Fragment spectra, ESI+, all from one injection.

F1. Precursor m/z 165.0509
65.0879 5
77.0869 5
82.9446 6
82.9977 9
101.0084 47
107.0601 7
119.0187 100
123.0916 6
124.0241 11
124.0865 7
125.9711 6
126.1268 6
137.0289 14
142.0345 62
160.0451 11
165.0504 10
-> Probably not a sample metabolite as such: magnesium adduct ion, MgC6H9N2O2+. Estimated probability 0.65. Elutes at 337 s.

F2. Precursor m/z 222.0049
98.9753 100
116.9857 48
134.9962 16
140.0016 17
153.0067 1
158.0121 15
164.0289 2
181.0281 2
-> Probably not a sample metabolite as such: calcium adduct ion, CaC6H9NO4Na+. Estimated probability 0.94. Elutes at 339 s.

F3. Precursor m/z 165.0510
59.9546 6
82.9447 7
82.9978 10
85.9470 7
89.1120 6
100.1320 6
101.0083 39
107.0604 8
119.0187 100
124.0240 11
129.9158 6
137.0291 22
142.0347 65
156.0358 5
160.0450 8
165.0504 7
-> Probably not a sample metabolite as such: magnesium adduct ion, MgC6H9N2O2+. Estimated probability 0.76. Elutes at 342 s.

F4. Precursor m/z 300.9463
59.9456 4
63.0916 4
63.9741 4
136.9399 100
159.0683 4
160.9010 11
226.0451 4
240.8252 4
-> Probably not a sample metabolite as such: salt cluster ion, C6H9O6Na2K2+. This scan alone may not settle the call. Estimated probability 0.95. Elutes at 342 s.

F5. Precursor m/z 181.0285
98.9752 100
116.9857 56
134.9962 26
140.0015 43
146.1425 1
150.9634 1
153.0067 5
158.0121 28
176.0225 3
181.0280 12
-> Probably not a sample metabolite as such: calcium adduct ion, CaC6H9N2O2+. Estimated probability 0.89. Elutes at 343 s.

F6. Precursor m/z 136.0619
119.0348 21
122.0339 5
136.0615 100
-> The ion is C5H6N5+. This scan alone may not settle the call. Estimated probability 0.98. Elutes at 337 s.

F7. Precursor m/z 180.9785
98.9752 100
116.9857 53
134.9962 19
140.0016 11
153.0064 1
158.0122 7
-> Likely inorganic or metal-containing ion. Estimated probability 0.80. Elutes at 342 s.

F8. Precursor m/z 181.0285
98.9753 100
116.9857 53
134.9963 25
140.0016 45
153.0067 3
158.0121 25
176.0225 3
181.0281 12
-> Probably not a sample metabolite as such: calcium adduct ion, CaC6H9N2O2+. Estimated probability 0.89. Elutes at 338 s.

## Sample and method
Mass spectrometer: Thermo Fusion
This injection: material: metabolite standards; method: positive ion mode; run type: standard
Dataset: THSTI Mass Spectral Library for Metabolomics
